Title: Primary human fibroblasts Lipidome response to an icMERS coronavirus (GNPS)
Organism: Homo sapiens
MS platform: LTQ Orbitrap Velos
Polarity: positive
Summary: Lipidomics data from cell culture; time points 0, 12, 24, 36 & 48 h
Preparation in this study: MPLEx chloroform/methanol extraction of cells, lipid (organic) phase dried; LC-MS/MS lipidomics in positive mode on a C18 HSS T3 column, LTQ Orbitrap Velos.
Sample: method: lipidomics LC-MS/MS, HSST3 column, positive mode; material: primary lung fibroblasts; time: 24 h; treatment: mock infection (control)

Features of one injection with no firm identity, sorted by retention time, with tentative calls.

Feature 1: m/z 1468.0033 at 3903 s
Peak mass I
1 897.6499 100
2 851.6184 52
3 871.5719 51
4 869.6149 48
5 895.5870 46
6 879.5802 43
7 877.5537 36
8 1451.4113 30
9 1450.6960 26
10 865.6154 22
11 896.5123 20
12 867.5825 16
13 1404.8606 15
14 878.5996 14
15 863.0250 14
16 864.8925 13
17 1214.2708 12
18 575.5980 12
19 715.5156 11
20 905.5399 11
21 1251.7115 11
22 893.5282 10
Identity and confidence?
Ion formula probably C81H146NO17P2+. What was isolated is the M+1 isotope of that ion.

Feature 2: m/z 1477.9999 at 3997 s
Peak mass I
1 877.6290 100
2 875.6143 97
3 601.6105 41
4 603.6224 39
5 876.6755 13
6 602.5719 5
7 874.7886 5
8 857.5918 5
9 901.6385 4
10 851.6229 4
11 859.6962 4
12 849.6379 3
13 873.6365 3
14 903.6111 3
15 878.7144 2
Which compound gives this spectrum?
Ion formula probably C81H148NaO17P2+. A better scan would help confirm this. Much of the strong signal is not assigned to this ion.

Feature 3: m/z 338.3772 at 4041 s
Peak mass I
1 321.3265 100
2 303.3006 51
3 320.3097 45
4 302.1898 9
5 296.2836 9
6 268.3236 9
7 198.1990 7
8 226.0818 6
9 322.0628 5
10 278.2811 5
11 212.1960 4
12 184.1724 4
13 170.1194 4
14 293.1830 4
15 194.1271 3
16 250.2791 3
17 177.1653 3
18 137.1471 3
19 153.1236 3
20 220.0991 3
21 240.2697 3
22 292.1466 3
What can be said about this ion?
Ion formula probably C23H48N+. A better scan would help confirm this.
